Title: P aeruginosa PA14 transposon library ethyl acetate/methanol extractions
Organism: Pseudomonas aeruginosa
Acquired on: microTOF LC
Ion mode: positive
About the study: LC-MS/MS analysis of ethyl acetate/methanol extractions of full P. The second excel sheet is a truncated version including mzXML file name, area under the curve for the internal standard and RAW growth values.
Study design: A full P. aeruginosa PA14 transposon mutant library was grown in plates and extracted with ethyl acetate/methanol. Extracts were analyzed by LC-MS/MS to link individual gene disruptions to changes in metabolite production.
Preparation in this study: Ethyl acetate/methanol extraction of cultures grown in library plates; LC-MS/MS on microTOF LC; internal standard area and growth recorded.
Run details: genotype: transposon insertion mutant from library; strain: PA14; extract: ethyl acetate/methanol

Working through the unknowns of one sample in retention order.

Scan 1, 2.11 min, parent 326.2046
(70.0675 114), (87.0295 60), (113.0745 73)
(116.0706 211) C5H10NO2+, (120.0445 97) C7H6NO+, (122.0712 82) C6H8N3+
(129.1063 64), (138.0481 62), (141.1054 82)
(144.0737 59), (146.0287 86), (147.0961 59)
(172.0403 126), (183.1507 324) C10H19N2O+, (184.1528 60)
(190.0314 311), (192.0443 68), (199.1079 99) C9H15N2O3+
(202.0797 64), (208.1085 112) C10H14N3O2+, (212.1511 73) C9H18N5O+
(213.1247 1000) C10H17N2O3+, (214.1286 106), (215.1382 150) C10H19N2O3+
(226.1219 68), (229.1520 313), (321.1979 93)
(322.1751 99)
Interpretation: Best ion formula, uncertain: C11H28N5O6+. Possibly formed in the source.

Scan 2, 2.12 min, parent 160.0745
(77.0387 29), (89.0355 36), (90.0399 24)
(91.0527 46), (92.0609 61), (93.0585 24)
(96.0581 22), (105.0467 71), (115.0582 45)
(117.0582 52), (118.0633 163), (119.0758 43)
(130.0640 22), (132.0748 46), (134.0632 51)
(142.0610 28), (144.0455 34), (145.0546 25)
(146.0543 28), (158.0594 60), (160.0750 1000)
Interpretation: Ion C10H10NO+, likely [M+H]+ of C10H9NO; structure open.

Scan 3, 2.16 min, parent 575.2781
(70.0635 126) C4H8N+, (120.0778 494) C3H10N3O2+, (167.1101 179)
(195.1187 123), (197.1808 113), (198.1218 160)
(201.1206 107), (216.0958 299), (217.1330 667) C13H17N2O+
(226.1229 264) C15H16NO+, (227.1127 120), (234.1098 261)
(238.1260 113) C9H20NO6+, (244.1305 305), (245.1306 676)
(314.1509 145), (323.1713 120), (326.1967 141)
(331.1603 487), (342.1842 220), (344.1852 132)
(363.6641 116), (417.2112 126), (428.2116 1000)
(429.2128 226), (430.2133 148), (527.2678 123)
(553.3411 113)
Interpretation: Likely NC(=O)CCC(NC(=O)C1CCCN1C(=O)C1CCCN1C(=O)C(N)Cc1ccccc1)C(=O)NC(CO)C(=O)O or a close isomer (C27H38N6O8, [M+H]+). Class: Polypeptides.
Ranked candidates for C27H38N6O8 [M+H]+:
71% NC(=O)CCC(NC(=O)C1CCCN1C(=O)C1CCCN1C(=O)C(N)Cc1ccccc1)C(=O)NC(CO)C(=O)O
29% not listed

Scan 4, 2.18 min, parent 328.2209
(70.0672 191), (83.0565 31), (86.0985 37)
(125.0682 36), (132.1074 31), (147.0265 55)
(152.1009 32), (154.0725 33), (169.1335 87) C9H17N2O+
(180.1186 53), (183.1470 115) C10H19N2O+, (190.0301 53)
(191.0407 54), (197.1270 87) C10H17N2O2+, (208.1028 88)
(211.1414 40), (213.1246 158) C10H17N2O3+, (215.1418 282) C15H19O+
(226.1533 32), (227.1062 38), (229.1526 1000) C11H21N2O3+ (C5H9NO lost)
(230.1584 119), (232.9899 33), (244.1536 34)
(276.1702 34), (292.1069 35), (321.1815 49)
(322.1866 53)
Interpretation: Ion C16H30N3O4+, likely [M+H]+ of C16H29N3O4; structure open.
Ranked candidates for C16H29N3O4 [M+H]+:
14% Diprotin B, CC(C)CC(NC(=O)C1CCCN1C(=O)C(N)C(C)C)C(=O)O
10% CCC(C)C(NC(=O)C1CCCN1C(=O)C(N)C(C)C)C(=O)O
76% not listed

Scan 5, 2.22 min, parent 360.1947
(70.0666 56) C4H8N+, (82.0661 59) C5H8N+, (86.0955 101) C5H12N+
(104.0576 70), (120.0792 126) C8H10N+, (139.0532 58)
(144.0734 61), (150.0559 67) C8H8NO2+, (156.0724 67)
(159.0941 81) C7H15N2S+, (167.0858 106), (167.9974 74)
(175.1099 68), (181.0650 198), (199.1003 56)
(201.1244 151) C9H17N2O3+, (208.0947 88) C11H14NO3+, (209.0520 77)
(213.1230 76) C10H17N2O3+, (215.1304 103), (216.0118 59)
(229.1548 1000) C11H21N2O3+, (230.1561 86), (231.1567 58)
(265.1116 79), (298.1515 59), (302.1040 77)
(315.6582 65)
Interpretation: Ion C16H30N3O4S+, likely [M+H]+ of C16H29N3O4S; structure open. A better scan would help confirm this.
Ranked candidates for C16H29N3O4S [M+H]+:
14% Met-Pro-Leu, CSCCC(N)C(=O)N1CCCC1C(=O)NC(CC(C)C)C(=O)O
12% Met-Pro-Ile, CCC(C)C(NC(=O)C1CCCN1C(=O)C(N)CCSC)C(=O)O
74% not listed

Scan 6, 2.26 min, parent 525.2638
(70.0669 87) C4H8N+, (84.0468 46), (130.0477 155)
(147.0751 310), (172.0449 47), (185.0865 51)
(197.1293 59) C10H17N2O2+, (198.0944 50), (199.1814 54) C11H23N2O+
(205.0989 47), (211.1456 50), (217.1219 46)
(226.1116 62), (227.1003 108), (230.1044 51)
(244.1271 1000), (245.1290 82), (251.1445 55)
(263.0711 47), (282.1246 96), (296.1373 51)
(314.1676 105), (325.0703 47) C13H13N2O8+, (327.2114 50)
(368.2358 48), (411.1652 47), (415.2076 47)
(523.1990 50)
Interpretation: Best ion formula, uncertain: C23H37N6O8+. A better scan would help confirm this.

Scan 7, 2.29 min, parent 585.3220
(70.0643 263) C4H8N+, (86.0979 159) C5H12N+, (115.0874 269) C5H11N2O+
(183.1454 239), (193.1345 162) C11H17N2O+, (198.1236 254) C9H16N3O2+
(211.1418 407), (226.1181 1000) C10H16N3O3+, (227.1180 309) C14H15N2O+
(229.1259 162), (241.0834 144), (244.1308 138)
(258.1068 327), (284.1221 141), (321.1976 162) C21H25N2O+
(339.1997 208), (344.1850 168), (355.1687 211)
(356.1587 125) C14H22N5O6+, (357.1826 128) C13H29N2O9+, (358.1680 141)
(375.1825 388), (455.2068 324) C21H31N2O9+, (468.2430 183) C21H34N5O7+
(469.2553 153), (472.2365 633) C20H34N5O8+, (473.2444 211)
(477.2422 125)
Interpretation: Ion C26H45N6O9+, likely [M+H]+ of C26H44N6O9; structure open. A better scan would help confirm this.

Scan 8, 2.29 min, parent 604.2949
(70.0648 70) C4H8N+, (116.0703 158) C5H10NO2+, (136.0741 303)
(169.1346 376) C9H17N2O+, (170.1362 139), (197.1277 502) C10H17N2O2+
(198.1319 80), (227.1031 1000) C10H15N2O4+, (229.1209 102)
(233.1292 350) C13H17N2O2+, (234.1313 62), (244.1301 73) C10H18N3O4+
(245.1137 221) C10H17N2O5+, (261.1227 874) C14H17N2O3+, (262.1268 64)
(298.1790 55), (326.1696 701), (327.1715 166)
(342.1778 100), (360.1900 286), (361.1860 100)
(441.2340 255), (442.2451 79) C23H32N5O4+, (461.2382 84)
(489.2323 552) C24H33N4O7+, (490.2402 156), (491.2336 58)
(604.2905 65) C29H42N5O9+ (precursor)
Interpretation: Likely beta-casochemotide-1, CC(C)C(NC(=O)C1CCCN1C(=O)C(N)Cc1ccc(O)cc1)C(=O)NC(CCC(=O)O)C(=O)N1CCCC1C(=O)O or a close isomer (C29H41N5O9, [M+H]+). Class: Polypeptides.
Ranked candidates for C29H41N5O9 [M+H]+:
73% beta-casochemotide-1, CC(C)C(NC(=O)C1CCCN1C(=O)C(N)Cc1ccc(O)cc1)C(=O)NC(CCC(=O)O)C(=O)N1CCCC1C(=O)O
27% not listed

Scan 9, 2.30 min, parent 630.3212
(126.0823 76), (129.1004 93), (147.0761 132) C5H11N2O3+
(148.0793 81), (155.0993 78), (170.1274 88)
(171.0932 95) C11H11N2+, (199.1005 85), (227.0961 227) C5H15N4O6+
(244.1284 1000), (245.1254 154) C9H17N4O4+, (249.0982 81)
(252.0546 76), (284.1226 107), (310.7289 85)
(346.1515 154), (369.1904 120), (370.0362 95)
(383.2223 78), (386.2353 85), (388.1631 90) C18H22N5O5+
(391.1942 171), (398.1767 83), (415.2271 110)
(419.1949 132), (439.1294 88), (474.2137 168)
(484.1868 95) C23H26N5O7+
Interpretation: Best ion formula, uncertain: C30H44N7O8+. A better scan would help confirm this.
Ranked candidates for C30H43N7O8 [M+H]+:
11% NCCCCC(NC(=O)C1CCC(=O)N1)C(=O)NC(Cc1ccccc1)C(=O)N1CCCC1C(=O)NC(CCC(N)=O)C(=O)O (in silico)
89% not listed

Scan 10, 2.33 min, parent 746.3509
(129.0990 140), (195.0711 137), (217.1342 506) C13H17N2O+
(218.1319 91) C9H20N3OS+, (226.1528 308), (230.1122 65)
(244.1665 1000) C11H22N3O3+, (245.1586 230), (256.1674 85)
(259.0739 230), (294.1474 54), (318.1776 69)
(328.1394 91), (356.1402 104), (375.1942 64)
(391.2231 96), (439.1831 51), (474.2038 51)
(475.1927 142), (481.5409 61), (486.2540 96)
(488.2915 162), (496.7514 61), (503.1835 64)
(512.1840 54), (682.3604 376), (683.3621 148)
(746.3561 424) C35H52N7O9S+ (precursor)
Interpretation: Best ion formula, uncertain: C35H52N7O9S+. A better scan would help confirm this.
Ranked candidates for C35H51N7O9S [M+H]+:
12% CS(=O)CCC(NC(=O)C1CCC(=O)N1)C(=O)N1CCCC1C(=O)NC(Cc1ccccc1)C(=O)N1CCCC1C(=O)NC(CCCCN)C(=O)O (in silico)
88% not listed

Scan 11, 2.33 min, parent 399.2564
(70.0664 135) C4H8N+, (84.0468 47), (127.0842 115)
(136.0781 52), (138.0705 47), (141.0638 44)
(143.1158 40), (169.0567 47), (177.0894 52)
(182.0518 44), (183.1517 263), (188.0693 44) C11H10NO2+
(209.1101 60), (213.1270 55) C15H17O+, (214.0585 40)
(217.1095 71), (220.0970 53), (227.0832 53)
(229.0035 50), (229.1540 1000) C11H21N2O3+, (230.1514 147) C10H20N3O3+
(238.1118 44), (256.1086 63), (259.1061 40) C9H15N4O5+
(266.1130 86), (284.1437 55), (316.1344 42)
(378.1359 44)
Interpretation: Best ion formula, uncertain: C19H35N4O5+.
Ranked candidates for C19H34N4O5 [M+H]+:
20% CCC(C)C(NC(=O)C1CCCN1C(=O)C(NC(=O)C(C)N)C(C)C)C(=O)O
80% not listed

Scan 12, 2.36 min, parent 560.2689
(70.0663 31), (120.0813 94) C8H10N+, (141.1016 123) C7H13N2O+
(169.0967 356) C8H13N2O2+, (170.1000 53), (217.1330 51) C13H17N2O+
(245.1139 1000) C10H17N2O5+, (246.1155 100), (298.1566 32)
(316.1683 98), (392.1813 55), (413.2137 20)
(560.2684 25) C27H38N5O8+ (precursor)
Interpretation: Likely CC(N)C(=O)N1CCCC1C(=O)NC(Cc1ccccc1)C(=O)N1CCCC1C(=O)NC(CCC(=O)O)C(=O)O or a close isomer (C27H37N5O8, [M+H]+). Class: Polypeptides.
Ranked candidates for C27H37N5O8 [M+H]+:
78% CC(N)C(=O)N1CCCC1C(=O)NC(Cc1ccccc1)C(=O)N1CCCC1C(=O)NC(CCC(=O)O)C(=O)O
22% not listed

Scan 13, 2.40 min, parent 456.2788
(70.0709 92), (115.0827 97), (154.0770 67)
(169.1313 366), (181.0984 60) C9H13N2O2+, (196.1436 62) C10H18N3O+
(197.1290 452) C10H17N2O2+, (198.1245 216) C9H16N3O2+, (199.1179 64) C8H15N4O2+
(215.1366 95), (225.1225 83) C11H17N2O3+, (226.1189 991) C10H16N3O3+
(227.1179 162) C14H15N2O+, (228.1119 81) C13H14N3O+, (242.1492 435) C11H20N3O3+
(243.1368 270) C16H19O2+, (244.1356 130) C15H18NO2+, (245.1250 199) C9H17N4O4+
(260.1555 470), (261.1584 114), (263.1396 187) C14H19N2O3+
(340.1835 188) C16H26N3O5+, (357.2120 1000) C16H29N4O5+ (C5H9NO lost), (358.2159 318)
(360.1892 167), (411.0879 62), (439.1162 60)
(456.2842 95) C21H38N5O6+ (precursor)
Interpretation: Ion C21H38N5O6+, likely [M+H]+ of C21H37N5O6; structure open.
Ranked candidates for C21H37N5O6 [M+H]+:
10% CC(C)CC(NC(=O)C(CCC(N)=O)NC(=O)C1CCCN1C(=O)C(N)C(C)C)C(=O)O (in silico)
5% CCC(C)C(NC(=O)C(CCC(N)=O)NC(=O)C1CCCN1C(=O)C(N)C(C)C)C(=O)O (in silico)
85% not listed

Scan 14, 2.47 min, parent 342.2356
(70.0687 147), (84.0819 78) C5H10N+, (86.0946 159) C5H12N+
(95.0612 69) C5H7N2+, (121.0241 71) C2H5N2O4+, (129.0700 67) C10H9+
(130.0494 55) C5H8NO3+, (140.0322 65), (140.1529 57)
(148.0406 52) C8H6NO2+, (153.0693 84) C12H9+, (164.0881 55)
(171.1099 52), (185.0917 52) C8H13N2O3+, (197.1268 69) C10H17N2O2+
(212.1510 73), (222.0913 80), (224.1342 61)
(229.1541 1000) C11H21N2O3+, (230.1582 159), (232.0566 67)
(236.1527 57), (243.1287 63), (244.0837 61)
(260.1125 50), (265.0704 57), (284.2619 67)
(326.1517 57)
Interpretation: Ion C17H32N3O4+, likely [M+H]+ of C17H31N3O4; structure open.
Ranked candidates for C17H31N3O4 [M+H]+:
22% diprotin A, CCC(C)C(N)C(=O)N1CCCC1C(=O)NC(C(=O)O)C(C)CC
3% Ile-Pro-Leu, CCC(C)C(N)C(=O)N1CCCC1C(=O)NC(CC(C)C)C(=O)O
75% not listed

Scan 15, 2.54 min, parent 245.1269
(70.0654 82) C4H8N+, (79.0571 114), (98.0562 136)
(103.0587 73), (110.0650 51), (120.0799 305) C8H10N+
(121.0837 65), (126.0750 77), (132.0558 56)
(148.0714 104), (154.0737 1000), (155.0706 53)
(159.0647 70), (167.0733 56), (170.0940 58)
(172.1122 145) C12H14N+ (C2H3NO2 lost), (184.0782 63), (189.1282 46) C13H17O+ (CN2O lost)
(198.0852 51), (217.1092 63)
Interpretation: Likely cyclo(L-Phe-D-Pro), O=C1NC(Cc2ccccc2)C(=O)N2CCCC12 or a close isomer (C14H16N2O2, [M+H]+). Class: Carboxylic acids and derivatives.
Ranked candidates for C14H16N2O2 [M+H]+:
79% cyclo(L-Phe-D-Pro), O=C1NC(Cc2ccccc2)C(=O)N2CCCC12
21% not listed

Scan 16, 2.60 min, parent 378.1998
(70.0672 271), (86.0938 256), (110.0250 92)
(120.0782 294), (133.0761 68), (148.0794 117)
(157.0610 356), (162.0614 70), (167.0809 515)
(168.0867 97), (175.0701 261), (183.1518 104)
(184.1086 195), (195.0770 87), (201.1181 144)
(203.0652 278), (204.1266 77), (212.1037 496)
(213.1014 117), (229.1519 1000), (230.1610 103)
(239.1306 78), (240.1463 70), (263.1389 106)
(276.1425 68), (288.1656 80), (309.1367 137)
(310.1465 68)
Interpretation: Likely magnesium adduct ion: MgC18H30N2O5+.

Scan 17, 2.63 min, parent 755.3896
(184.0991 124), (193.1380 60), (203.0595 78)
(204.0598 64), (212.0998 723), (229.1537 1000)
(230.1585 195), (233.0579 66), (259.0856 69)
(272.0901 68), (292.1251 71) C9H18N5O6+, (316.1441 259)
(324.2159 57), (345.1261 75), (349.1758 57)
(354.1603 82), (391.1744 64), (402.1808 57)
(413.2048 100), (423.2212 58), (440.1321 58)
(440.2483 579), (462.1990 64), (463.0901 68)
(482.2126 60), (485.2407 69), (503.3509 68)
(527.2526 68)
Interpretation: Best ion formula, uncertain: C33H55N8O12+. A better scan would help confirm this.

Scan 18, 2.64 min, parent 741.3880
(155.0860 387) C12H11+, (181.0985 128) C9H13N2O2+, (183.1483 278) C10H19N2O+
(217.1335 119) C13H17N2O+, (227.1215 122), (229.1483 112)
(230.1132 1000), (244.1236 137) C5H18N5O6+, (252.1325 347)
(268.1656 244) C13H22N3O3+, (285.1977 162), (302.1577 241)
(337.2251 372), (343.1750 134), (356.1904 128)
(365.2126 456), (366.2122 203), (381.1291 116)
(383.2101 112), (400.1988 116), (405.1776 122)
(440.2496 172), (461.2766 162), (484.2845 322)
(512.2847 516), (513.2822 344), (595.3118 166)
(741.3876 350) C36H53N8O9+ (precursor)
Interpretation: [M+H]+ of C36H52N8O9; a weak lead is CCC(C)C(NC(=O)C1CCCN1C(=O)CNC(=O)C1CCCN1C(=O)C(N)Cc1ccccc1)C(=O)N1CCCC1C(=O)NC(CC(N)=O)C(=O)O or something close to it. A better scan would help confirm this.
Ranked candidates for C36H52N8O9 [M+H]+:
58% CCC(C)C(NC(=O)C1CCCN1C(=O)CNC(=O)C1CCCN1C(=O)C(N)Cc1ccccc1)C(=O)N1CCCC1C(=O)NC(CC(N)=O)C(=O)O
42% not listed

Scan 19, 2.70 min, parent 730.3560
(129.0951 66), (130.0786 48), (147.1069 83)
(167.0818 53) C8H11N2O2+, (186.1164 47), (215.1324 72) C9H19N4S+
(217.1322 242) C13H17N2O+, (222.1158 44) C9H20NO3S+, (226.1621 125)
(227.1394 51) C11H19N2O3+, (230.1188 44), (231.0867 53)
(244.1685 1000) C16H22NO+, (245.1553 126), (257.0957 71)
(263.0921 59), (310.1227 50), (340.1306 173)
(392.2341 46), (417.2107 46), (459.2140 104)
(464.2156 48), (470.2679 46), (487.1987 72)
(488.2909 235), (489.2874 46), (621.3922 48)
(730.3654 282)
Interpretation: Ion C35H52N7O8S+, likely [M+H]+ of C35H51N7O8S; structure open. Class: Polypeptides. A better scan would help confirm this.
Ranked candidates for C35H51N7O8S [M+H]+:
20% CSCCC(NC(=O)C1CCC(=O)N1)C(=O)N1CCCC1C(=O)NC(Cc1ccccc1)C(=O)N1CCCC1C(=O)NC(CCCCN)C(=O)O (in silico)
80% not listed
